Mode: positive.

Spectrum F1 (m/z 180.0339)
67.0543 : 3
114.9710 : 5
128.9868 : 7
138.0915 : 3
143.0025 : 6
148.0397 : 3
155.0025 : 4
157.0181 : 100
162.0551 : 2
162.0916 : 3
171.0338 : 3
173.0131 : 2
Likely inorganic or metal-containing ion. A better scan would help confirm this. Estimated probability 0.78. tR 162 s.

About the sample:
Instrument: Q Exactive HF
Sample: setting: river, Luxembourg monitoring; material: river surface water; extract: solid-phase extraction (HLB disk), acetonitrile/water 10:90; method: LC-HRMS Q Exactive HF, positive mode
Study: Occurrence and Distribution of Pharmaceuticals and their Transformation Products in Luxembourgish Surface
